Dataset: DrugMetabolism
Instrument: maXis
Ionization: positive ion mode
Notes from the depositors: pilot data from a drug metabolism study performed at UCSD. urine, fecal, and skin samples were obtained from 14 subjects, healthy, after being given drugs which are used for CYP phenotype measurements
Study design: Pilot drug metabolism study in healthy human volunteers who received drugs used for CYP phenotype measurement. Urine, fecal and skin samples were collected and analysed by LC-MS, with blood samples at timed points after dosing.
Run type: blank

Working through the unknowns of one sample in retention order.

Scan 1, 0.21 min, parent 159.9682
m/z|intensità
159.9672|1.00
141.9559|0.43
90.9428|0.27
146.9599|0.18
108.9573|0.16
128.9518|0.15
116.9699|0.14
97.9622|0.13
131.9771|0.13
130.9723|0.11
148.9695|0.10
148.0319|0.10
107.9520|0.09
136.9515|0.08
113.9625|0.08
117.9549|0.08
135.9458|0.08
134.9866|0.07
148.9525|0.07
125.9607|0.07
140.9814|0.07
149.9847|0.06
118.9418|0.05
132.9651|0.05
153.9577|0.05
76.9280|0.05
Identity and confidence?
Likely inorganic or metal-containing ion. A better scan would help confirm this. Estimated probability 0.76.

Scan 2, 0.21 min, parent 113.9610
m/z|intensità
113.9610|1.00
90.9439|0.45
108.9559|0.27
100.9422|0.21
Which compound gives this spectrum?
Likely inorganic or metal-containing ion. Estimated probability 0.80.

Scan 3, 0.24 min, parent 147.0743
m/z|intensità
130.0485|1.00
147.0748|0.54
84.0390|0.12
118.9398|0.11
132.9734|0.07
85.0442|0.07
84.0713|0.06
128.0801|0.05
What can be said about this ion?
Tentative composition C3H12N2NaO3+. This ion alone may not settle the call. Estimated probability 0.62.
Peaks:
  130.0485: C3H9NNaO3+ loss of NH3
  147.0748: C3H12N2NaO3+ precursor

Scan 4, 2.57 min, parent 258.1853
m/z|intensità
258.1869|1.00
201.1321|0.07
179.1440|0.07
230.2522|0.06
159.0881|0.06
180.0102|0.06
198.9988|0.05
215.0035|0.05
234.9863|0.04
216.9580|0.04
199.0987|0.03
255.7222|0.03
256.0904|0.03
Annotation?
Composition C17H24NO+; not identified further. A better scan would help confirm this.

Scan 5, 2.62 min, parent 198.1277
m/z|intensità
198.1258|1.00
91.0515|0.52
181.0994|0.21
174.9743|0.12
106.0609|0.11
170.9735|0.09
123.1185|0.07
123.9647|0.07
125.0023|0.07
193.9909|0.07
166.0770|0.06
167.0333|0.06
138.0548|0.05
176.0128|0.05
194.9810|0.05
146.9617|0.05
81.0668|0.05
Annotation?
Composition C14H16N+; not identified further.

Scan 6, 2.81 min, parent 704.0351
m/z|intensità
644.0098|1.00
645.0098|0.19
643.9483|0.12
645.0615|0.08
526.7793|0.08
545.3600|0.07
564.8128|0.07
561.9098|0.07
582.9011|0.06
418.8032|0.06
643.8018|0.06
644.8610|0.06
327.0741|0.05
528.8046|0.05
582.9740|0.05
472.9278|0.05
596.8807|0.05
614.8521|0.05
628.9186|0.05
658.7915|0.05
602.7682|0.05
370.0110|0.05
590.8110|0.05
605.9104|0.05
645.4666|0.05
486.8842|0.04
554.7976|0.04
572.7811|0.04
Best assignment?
Losses from the precursor: C2H4O2 to 644.0098. Ranked ion formulas (unconfirmed): C19H22F3NO22P+ (51% of fragment height). Assuming C19H22F3NO22P+: main product ions: 645.0098 C17H20F2O22P+, 561.9098 C10H7F2NO22P+. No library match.

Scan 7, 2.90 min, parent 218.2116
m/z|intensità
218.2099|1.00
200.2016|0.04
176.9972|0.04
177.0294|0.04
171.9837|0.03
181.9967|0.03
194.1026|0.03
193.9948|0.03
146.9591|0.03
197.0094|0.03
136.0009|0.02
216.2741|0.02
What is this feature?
Composition C12H28NO2+; not identified further. A better scan would help confirm this.

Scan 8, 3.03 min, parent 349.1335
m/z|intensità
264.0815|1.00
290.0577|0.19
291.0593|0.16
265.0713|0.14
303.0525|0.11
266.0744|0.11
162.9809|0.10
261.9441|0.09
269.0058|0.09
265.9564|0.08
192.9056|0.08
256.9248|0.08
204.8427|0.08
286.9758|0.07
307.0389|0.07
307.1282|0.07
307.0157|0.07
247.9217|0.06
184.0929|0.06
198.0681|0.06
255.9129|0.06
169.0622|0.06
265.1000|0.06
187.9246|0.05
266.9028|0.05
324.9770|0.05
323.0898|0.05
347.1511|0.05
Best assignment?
[M+H]+ of C16H20N4O3S; best candidate, uncertain: Torasemide, Cc1cccc(Nc2ccncc2S(=O)(=O)NC(=O)NC(C)C)c1. Estimated probability 0.58.
Peaks:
  169.0622: C4H13N2O3S+
  198.0681: C8H12N3OS+
  264.0815: C12H14N3O2S+ loss of C4H7NO
  265.1000: C13H17N2O2S+ loss of C3H4N2O
  266.0744: C15H12N3S+ loss of CH9NO3
  290.0577: C13H12N3O3S+ loss of C3H9N
Ranked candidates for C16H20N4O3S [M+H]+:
  0.58 Torasemide, Cc1cccc(Nc2ccncc2S(=O)(=O)NC(=O)NC(C)C)c1
  0.05 Cc1ccccc1Nc1ccncc1S(=O)(=O)NC(=O)NC(C)C
  0.37 not listed

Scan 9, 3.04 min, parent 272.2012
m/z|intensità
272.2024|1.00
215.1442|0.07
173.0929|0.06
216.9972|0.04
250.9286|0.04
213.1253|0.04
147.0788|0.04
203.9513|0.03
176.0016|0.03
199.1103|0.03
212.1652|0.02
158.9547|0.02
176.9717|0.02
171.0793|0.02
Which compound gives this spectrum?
Composition C18H26NO+; not identified further.

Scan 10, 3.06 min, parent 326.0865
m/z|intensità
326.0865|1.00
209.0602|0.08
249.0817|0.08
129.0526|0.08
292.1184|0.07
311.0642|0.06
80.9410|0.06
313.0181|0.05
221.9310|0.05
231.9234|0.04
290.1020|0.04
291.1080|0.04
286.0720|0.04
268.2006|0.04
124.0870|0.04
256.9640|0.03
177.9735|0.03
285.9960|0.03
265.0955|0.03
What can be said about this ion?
Tentative composition C18H14ClFN3+.

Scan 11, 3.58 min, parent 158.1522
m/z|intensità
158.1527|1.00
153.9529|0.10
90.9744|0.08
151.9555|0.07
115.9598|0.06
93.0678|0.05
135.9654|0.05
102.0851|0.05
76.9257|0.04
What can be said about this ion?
Tentative composition C9H20NO+. A better scan would help confirm this.

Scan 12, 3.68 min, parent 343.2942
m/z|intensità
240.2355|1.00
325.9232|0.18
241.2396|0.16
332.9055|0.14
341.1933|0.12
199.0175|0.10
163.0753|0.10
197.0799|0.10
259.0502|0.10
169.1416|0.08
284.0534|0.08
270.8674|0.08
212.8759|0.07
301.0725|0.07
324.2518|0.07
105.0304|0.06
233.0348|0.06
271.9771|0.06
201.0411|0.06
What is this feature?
Tentative composition C19H39N2O3+. Much of the strong signal is not assigned to this ion.

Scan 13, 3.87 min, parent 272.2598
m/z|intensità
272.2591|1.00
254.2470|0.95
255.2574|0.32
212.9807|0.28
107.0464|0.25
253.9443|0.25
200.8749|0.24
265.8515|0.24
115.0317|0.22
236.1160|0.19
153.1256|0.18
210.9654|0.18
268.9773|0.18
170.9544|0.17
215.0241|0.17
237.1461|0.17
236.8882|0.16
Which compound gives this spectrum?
Composition C16H34NO2+; not identified further. A better scan would help confirm this.

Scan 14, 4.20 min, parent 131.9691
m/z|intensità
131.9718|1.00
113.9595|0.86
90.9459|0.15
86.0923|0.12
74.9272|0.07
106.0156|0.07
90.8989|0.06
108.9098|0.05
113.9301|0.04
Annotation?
Likely inorganic or metal-containing ion. Estimated probability 0.80.

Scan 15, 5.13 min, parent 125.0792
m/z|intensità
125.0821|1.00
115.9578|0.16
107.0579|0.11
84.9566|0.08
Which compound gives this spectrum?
Likely inorganic or metal-containing ion. A better scan would help confirm this. Estimated probability 0.75.

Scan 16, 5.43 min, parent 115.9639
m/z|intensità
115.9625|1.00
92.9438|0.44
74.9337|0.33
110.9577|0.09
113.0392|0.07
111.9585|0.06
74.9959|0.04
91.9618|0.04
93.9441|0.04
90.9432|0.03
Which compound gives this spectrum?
Likely inorganic or metal-containing ion. Estimated probability 0.80.

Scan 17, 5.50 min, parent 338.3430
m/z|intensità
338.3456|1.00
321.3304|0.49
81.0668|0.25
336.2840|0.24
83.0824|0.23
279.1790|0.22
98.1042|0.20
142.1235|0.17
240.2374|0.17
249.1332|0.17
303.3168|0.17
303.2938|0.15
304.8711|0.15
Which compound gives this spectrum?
Tentative composition C22H44NO+. A better scan would help confirm this.

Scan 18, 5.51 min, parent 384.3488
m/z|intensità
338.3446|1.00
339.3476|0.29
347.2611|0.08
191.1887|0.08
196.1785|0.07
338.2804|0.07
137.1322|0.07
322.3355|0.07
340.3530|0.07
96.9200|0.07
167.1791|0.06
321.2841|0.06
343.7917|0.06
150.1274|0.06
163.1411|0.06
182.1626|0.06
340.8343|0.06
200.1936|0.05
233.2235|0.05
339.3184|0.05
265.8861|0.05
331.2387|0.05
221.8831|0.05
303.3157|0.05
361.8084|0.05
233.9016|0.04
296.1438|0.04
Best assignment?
Composition C23H46NO3+; not identified further. A better scan would help confirm this.

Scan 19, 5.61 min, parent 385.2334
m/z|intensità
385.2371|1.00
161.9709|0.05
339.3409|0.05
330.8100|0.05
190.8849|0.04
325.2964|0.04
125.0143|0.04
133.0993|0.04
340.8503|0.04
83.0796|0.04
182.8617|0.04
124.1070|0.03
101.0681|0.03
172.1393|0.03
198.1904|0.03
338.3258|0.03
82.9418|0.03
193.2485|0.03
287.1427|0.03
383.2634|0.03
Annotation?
Tentative composition C22H34NaO4+. This ion alone may not settle the call.
